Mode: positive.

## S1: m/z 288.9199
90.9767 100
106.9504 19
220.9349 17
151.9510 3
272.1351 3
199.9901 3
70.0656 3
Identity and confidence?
Likely inorganic or metal-containing ion. Estimated probability 0.80. tR 12 s.

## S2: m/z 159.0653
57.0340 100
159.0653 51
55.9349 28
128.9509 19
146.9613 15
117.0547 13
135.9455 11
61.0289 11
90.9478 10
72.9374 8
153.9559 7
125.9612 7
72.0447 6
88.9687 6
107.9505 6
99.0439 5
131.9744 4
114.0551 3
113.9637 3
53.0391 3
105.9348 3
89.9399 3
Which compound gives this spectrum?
Losses from the precursor: C2H2O to 117.0547. Ion formula probably C7H11O4+. May be an in-source fragment. Estimated probability 0.74. tR 2 s.

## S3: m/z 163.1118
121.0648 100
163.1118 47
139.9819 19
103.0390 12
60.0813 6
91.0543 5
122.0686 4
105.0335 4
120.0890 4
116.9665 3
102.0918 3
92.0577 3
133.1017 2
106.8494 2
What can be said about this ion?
Losses from the precursor: C3H6 to 121.0648. Ion C11H15O+, likely [M+H]+ of C11H14O; structure open. Estimated probability 0.88. tR 34 s.
Chance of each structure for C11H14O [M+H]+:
  0.44 4'-Isopropylacetophenone, CC(=O)c1ccc(C(C)C)cc1
  0.56 something else

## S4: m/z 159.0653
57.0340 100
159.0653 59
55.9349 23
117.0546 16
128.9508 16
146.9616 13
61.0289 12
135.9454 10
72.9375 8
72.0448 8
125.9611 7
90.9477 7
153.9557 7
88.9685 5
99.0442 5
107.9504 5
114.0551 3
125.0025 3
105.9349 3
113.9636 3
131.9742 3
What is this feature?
Losses from the precursor: C2H2O to 117.0546. Assigned ions: 117.0546 C5H9O3+, 99.0442 C5H7O2+, 61.0289 C2H5O2+, 57.0340 C3H5O+. Ion formula probably C7H11O4+. Estimated probability 0.74. tR 33 s.
Chance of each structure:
  0.28 Glyceryl diacetate, CC(=O)OCC(CO)OC(C)=O as [M+H-H2O]+
  0.06 (3-acetyloxy-2-hydroxypropyl) acetate, CC(=O)OCC(O)COC(C)=O as [M+H-H2O]+
  0.03 2-acetyloxyprop-1-enyl acetate, CC(=O)OC=C(C)OC(C)=O as [M+H]+
  0.63 something else

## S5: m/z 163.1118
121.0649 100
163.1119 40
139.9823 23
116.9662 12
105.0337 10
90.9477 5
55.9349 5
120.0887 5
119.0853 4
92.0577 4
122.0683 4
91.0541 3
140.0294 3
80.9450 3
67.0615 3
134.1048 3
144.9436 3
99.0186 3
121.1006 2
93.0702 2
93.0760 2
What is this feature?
Losses from the precursor: C3H6 to 121.0649. Fragment formulas: 121.0649 C8H9O+, 119.0853 C9H11+, 105.0337 C7H5O+. Ion C11H15O+, likely [M+H]+ of C11H14O; structure open. Estimated probability 0.88. tR 3 s.
Chance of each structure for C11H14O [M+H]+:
  0.44 4'-Isopropylacetophenone, CC(=O)c1ccc(C(C)C)cc1
  0.56 something else

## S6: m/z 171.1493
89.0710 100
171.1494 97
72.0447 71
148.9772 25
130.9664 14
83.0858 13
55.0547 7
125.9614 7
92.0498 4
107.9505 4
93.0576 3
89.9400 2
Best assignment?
Tentatively 3-Cyclohexyl-1,1-dimethylurea, CN(C)C(=O)NC1CCCCC1 (C9H18N2O, [M+H]+). Estimated probability 0.57. tR 3 s.
Chance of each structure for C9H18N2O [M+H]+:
  0.57 3-Cyclohexyl-1,1-dimethylurea, CN(C)C(=O)NC1CCCCC1
  0.43 something else

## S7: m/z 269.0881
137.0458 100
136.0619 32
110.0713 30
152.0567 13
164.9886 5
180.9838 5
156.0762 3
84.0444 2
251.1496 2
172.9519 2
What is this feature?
Losses from the precursor: C5H8O4 to 137.0458. Likely Inosine, O=c1nc[nH]c2c1ncn2C1OC(CO)C(O)C1O (C10H12N4O5, [M+H]+). Likely class: Purine nucleosides. Estimated probability 0.87. tR 21 s.
Chance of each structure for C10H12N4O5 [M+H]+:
  0.87 Inosine, O=c1nc[nH]c2c1ncn2C1OC(CO)C(O)C1O
  0.13 something else

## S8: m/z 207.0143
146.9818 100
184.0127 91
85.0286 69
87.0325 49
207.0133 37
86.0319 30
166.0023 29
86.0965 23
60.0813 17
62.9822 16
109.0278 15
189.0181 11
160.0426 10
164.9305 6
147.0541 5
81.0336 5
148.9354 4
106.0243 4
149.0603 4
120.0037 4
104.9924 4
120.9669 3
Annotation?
Ion formula probably C5H9KN2NaO3+. Another ion of the same compound would help confirm this. tR 15 s.

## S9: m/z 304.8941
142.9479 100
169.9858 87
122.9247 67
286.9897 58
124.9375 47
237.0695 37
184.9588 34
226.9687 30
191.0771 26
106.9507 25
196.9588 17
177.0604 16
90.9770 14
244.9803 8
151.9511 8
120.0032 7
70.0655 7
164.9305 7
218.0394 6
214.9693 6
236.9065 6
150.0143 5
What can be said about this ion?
Likely inorganic or metal-containing ion. Estimated probability 0.80. tR 13 s.

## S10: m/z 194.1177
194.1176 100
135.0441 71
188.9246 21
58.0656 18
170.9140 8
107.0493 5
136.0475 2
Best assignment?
Losses from the precursor: C3H9N to 135.0441. Assigned ions: 135.0441 C8H7O2+, 58.0656 C3H8N+. [M]+ of C11H16NO2; a weak lead is (4-carboxyphenyl)methyl-trimethylazanium, C[N+](C)(C)Cc1ccc(C(=O)O)cc1 or something close to it. Estimated probability 0.52. tR 33 s.
Chance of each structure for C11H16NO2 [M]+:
  0.43 (4-carboxyphenyl)methyl-trimethylazanium, C[N+](C)(C)Cc1ccc(C(=O)O)cc1
  0.03 (3-carboxyphenyl)methyl-trimethylazanium, C[N+](C)(C)Cc1cccc(C(=O)O)c1
  0.54 something else

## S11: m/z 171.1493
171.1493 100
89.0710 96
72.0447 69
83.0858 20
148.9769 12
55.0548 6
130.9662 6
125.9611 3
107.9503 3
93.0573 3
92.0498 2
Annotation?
Fragment formulas: 89.0710 C3H9N2O+, 83.0858 C6H11+, 72.0447 C3H6NO+, 55.0548 C4H7+. Ion C9H19N2O+, likely [M+H]+ of C9H18N2O; structure open. Estimated probability 0.90. tR 33 s.
Chance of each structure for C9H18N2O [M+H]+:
  0.28 3-Cyclohexyl-1,1-dimethylurea, CN(C)C(=O)NC1CCCCC1
  0.72 something else

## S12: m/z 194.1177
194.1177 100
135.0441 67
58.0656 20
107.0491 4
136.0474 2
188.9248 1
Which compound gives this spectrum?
Losses from the precursor: C3H9N to 135.0441. Tentatively (4-carboxyphenyl)methyl-trimethylazanium, C[N+](C)(C)Cc1ccc(C(=O)O)cc1 (C11H16NO2, [M]+). Estimated probability 0.58. tR 3 s.
Chance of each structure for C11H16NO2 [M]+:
  0.58 (4-carboxyphenyl)methyl-trimethylazanium, C[N+](C)(C)Cc1ccc(C(=O)O)cc1
  0.06 (3-carboxyphenyl)methyl-trimethylazanium, C[N+](C)(C)Cc1cccc(C(=O)O)c1
  0.36 something else

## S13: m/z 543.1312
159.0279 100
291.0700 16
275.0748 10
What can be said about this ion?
Ion C21H28NaO15+, likely [M+Na]+ of C21H28O15; structure open. This scan alone may not settle the call. Estimated probability 0.84. tR 19 s.

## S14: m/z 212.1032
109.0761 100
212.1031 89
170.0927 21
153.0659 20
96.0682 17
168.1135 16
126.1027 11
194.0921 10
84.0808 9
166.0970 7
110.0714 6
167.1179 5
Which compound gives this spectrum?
Losses from the precursor: H2O to 194.0921, C2H2O to 170.0927, CO2 to 168.1135, C3H2O3 to 126.1027. Likely N-Acetyl-3-methylhistidine, CC(=O)NC(Cc1cncn1C)C(=O)O (C9H13N3O3, [M+H]+). Likely class: Carboxylic acids and derivatives. Estimated probability 0.71. tR 14 s.
Chance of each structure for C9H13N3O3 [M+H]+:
  0.71 N-Acetyl-3-methylhistidine, CC(=O)NC(Cc1cncn1C)C(=O)O
  0.07 N-Acetyl-1-methyl-histidine, CC(=O)NC(Cc1cn(C)cn1)C(=O)O
  0.22 something else

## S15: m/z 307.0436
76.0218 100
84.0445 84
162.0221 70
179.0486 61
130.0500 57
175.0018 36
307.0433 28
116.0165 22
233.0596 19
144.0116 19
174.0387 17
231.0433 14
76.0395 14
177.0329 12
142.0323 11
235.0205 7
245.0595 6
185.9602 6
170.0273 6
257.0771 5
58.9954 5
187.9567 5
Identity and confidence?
Losses from the precursor: C5H8O4 to 175.0018. By mass alone: 130.0500 C5H8NO3+, 84.0445 C4H6NO+, 76.0395 C2H6NO2+. tR 16 s.

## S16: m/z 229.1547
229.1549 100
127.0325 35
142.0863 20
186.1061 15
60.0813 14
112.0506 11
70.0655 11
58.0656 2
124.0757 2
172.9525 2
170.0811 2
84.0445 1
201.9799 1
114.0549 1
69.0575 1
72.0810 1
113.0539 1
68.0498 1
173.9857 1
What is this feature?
Ion formula C11H21N2O3+; adduct and structure open. This scan alone may not settle the call. tR 22 s.

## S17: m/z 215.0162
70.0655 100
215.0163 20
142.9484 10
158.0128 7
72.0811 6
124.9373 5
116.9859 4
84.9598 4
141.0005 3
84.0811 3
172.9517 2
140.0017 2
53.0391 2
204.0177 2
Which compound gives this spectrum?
No annotation. tR 19 s.

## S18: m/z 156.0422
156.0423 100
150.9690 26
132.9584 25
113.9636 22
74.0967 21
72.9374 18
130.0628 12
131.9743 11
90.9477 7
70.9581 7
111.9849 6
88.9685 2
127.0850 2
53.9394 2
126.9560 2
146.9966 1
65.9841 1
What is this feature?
Likely inorganic or metal-containing ion. This scan alone may not settle the call. Estimated probability 0.78. tR 5 s.

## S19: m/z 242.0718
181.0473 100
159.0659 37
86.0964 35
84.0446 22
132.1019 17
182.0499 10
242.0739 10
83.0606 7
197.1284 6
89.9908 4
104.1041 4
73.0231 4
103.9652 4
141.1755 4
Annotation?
By mass alone: 83.0606 C4H7N2+. tR 33 s.

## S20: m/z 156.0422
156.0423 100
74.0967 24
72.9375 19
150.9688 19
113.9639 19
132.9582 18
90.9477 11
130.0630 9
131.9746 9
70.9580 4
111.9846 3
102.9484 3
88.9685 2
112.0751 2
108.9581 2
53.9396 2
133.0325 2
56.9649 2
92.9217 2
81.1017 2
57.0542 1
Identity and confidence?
Likely inorganic or metal-containing ion. This scan alone may not settle the call. Estimated probability 0.78. tR 42 s.

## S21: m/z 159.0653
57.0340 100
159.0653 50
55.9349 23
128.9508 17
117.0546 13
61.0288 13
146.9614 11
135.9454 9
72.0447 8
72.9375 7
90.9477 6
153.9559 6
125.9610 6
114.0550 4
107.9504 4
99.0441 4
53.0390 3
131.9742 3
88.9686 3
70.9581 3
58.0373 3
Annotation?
Losses from the precursor: C2H2O to 117.0546. Peaks explained: 117.0546 C5H9O3+, 61.0288 C2H5O2+, 57.0340 C3H5O+. Ion formula probably C7H11O4+. May be an in-source fragment. Estimated probability 0.74. tR 63 s.

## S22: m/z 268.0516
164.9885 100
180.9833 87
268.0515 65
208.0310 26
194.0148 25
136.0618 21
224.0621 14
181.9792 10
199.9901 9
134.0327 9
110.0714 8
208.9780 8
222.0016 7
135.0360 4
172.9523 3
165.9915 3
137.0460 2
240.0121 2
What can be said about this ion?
Losses from the precursor: CO2 to 224.0621, C2H4O2 to 208.0310. Likely Ergothioneine, C[N+](C)(C)C(Cc1cnc([S-])[nH]1)C(=O)O (C9H15N3O2S, [M+K]+). Another ion of the same compound would help confirm this. Estimated probability 0.72. tR 16 s.

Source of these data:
Sample origin: Mus musculus
Mass spectrometer: Q Exactive
Preparation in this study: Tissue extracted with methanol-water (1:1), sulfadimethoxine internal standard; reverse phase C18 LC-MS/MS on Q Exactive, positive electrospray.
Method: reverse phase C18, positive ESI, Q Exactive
Extract: methanol-water (1:1)
Project: ABX 3D Mouse Plates 1-16
Tags: 3DMouse
